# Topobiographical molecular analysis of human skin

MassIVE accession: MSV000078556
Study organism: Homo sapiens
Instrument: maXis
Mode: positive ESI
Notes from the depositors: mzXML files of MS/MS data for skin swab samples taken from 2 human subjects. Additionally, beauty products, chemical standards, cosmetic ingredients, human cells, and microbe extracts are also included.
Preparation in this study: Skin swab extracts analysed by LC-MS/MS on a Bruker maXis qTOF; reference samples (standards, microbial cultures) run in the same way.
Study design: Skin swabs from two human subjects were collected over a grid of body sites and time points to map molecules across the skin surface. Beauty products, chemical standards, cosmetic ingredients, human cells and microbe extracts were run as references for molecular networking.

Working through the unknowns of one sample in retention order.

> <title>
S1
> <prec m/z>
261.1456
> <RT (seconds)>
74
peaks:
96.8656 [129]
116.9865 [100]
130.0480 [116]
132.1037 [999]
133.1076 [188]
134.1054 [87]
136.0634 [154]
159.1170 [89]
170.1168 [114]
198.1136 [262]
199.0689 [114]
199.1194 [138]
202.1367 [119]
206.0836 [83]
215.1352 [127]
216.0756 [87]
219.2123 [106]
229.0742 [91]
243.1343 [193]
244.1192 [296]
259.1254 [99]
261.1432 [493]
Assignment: Fragment formulas: 244.1192 C11H18NO5+, 243.1343 C11H19N2O4+, 199.0689 C8H11N2O4+, 198.1136 C10H16NO3+, 170.1168 C9H16NO2+, 130.0480 C5H8NO3+. Ion formula probably C11H21N2O5+.

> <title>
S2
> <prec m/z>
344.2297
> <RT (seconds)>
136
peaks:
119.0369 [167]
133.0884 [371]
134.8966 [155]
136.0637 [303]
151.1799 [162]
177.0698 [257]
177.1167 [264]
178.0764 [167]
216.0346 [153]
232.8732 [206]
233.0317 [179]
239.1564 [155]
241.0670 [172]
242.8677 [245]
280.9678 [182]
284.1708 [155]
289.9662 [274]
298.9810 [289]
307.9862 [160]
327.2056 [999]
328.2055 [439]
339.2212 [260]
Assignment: Ion formula probably C14H34NO8+. A better scan would help confirm this. Some main peaks are unassigned, so the spectrum may be mixed.

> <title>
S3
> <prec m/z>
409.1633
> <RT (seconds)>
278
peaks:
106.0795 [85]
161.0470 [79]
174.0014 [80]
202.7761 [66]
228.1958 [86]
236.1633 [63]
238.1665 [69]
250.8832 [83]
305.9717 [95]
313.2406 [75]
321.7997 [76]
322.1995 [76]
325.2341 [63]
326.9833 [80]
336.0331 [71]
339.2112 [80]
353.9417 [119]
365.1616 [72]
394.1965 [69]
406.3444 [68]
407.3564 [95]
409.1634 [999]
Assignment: Ion formula probably C22H26NaO6+. Another ion of the same compound would help confirm this.

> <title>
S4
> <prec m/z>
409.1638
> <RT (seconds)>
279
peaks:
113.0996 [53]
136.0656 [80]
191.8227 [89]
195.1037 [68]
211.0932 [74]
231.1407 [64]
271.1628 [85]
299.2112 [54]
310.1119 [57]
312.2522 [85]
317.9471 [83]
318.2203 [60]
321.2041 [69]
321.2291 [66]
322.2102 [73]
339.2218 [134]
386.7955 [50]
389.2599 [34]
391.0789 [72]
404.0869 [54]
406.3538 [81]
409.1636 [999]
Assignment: Ion formula probably C22H26NaO6+. Another ion of the same compound would help confirm this.

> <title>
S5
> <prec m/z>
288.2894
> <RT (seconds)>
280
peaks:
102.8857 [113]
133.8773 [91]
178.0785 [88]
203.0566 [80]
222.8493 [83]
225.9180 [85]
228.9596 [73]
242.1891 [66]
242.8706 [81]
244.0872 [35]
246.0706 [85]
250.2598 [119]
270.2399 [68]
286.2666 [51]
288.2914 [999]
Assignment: Ion formula probably C17H38NO2+. A better scan would help confirm this.

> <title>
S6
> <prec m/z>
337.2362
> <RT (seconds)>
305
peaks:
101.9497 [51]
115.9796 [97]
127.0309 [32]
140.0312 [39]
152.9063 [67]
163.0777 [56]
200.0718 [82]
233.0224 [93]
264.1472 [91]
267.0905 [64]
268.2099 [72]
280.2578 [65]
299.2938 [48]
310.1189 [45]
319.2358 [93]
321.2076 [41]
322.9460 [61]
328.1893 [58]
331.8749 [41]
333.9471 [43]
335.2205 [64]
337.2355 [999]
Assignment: Ion formula probably C18H34NaO4+. Another ion of the same compound would help confirm this.

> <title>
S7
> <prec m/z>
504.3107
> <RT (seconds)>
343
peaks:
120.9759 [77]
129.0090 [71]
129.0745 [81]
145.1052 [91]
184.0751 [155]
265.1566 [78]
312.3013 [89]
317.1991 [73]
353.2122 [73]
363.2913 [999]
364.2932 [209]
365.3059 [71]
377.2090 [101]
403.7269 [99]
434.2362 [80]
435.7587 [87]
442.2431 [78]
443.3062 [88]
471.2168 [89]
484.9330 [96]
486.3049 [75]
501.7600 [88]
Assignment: Peaks explained: 377.2090 C18H34O6P+, 365.3059 C23H41O3+, 363.2913 C23H39O3+, 353.2122 C23H29O3+, 184.0751 C12H10NO+. Ion formula probably C25H47NO7P+. Class: Glycerophospholipids.

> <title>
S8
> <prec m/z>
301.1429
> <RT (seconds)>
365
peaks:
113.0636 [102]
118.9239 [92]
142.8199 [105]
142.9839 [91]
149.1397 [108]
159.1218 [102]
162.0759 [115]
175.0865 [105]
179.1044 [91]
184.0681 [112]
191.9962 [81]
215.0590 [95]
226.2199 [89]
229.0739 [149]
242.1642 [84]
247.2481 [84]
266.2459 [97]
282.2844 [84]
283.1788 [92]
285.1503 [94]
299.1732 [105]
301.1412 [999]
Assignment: Ion formula probably C16H22NaO4+. A better scan would help confirm this.

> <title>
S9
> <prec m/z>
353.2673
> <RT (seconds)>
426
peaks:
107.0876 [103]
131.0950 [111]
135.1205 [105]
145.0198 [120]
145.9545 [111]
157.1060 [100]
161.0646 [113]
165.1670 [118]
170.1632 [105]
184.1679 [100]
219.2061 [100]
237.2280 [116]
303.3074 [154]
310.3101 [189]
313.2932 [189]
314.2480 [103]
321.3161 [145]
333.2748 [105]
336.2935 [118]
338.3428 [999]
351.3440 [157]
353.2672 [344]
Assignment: Ion formula probably C21H37O4+. A better scan would help confirm this. Some main peaks are unassigned, so the spectrum may be mixed.

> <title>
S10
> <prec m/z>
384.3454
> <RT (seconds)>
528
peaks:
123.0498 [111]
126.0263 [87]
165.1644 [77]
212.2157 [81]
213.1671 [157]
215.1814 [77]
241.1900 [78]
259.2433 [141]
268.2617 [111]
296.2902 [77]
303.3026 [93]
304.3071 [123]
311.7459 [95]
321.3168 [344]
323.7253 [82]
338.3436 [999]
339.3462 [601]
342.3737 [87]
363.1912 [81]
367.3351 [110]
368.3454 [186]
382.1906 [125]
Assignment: Peaks explained: 338.3436 C22H44NO+, 321.3168 C22H41O+, 268.2617 C17H34NO+. Ion formula probably C23H46NO3+.
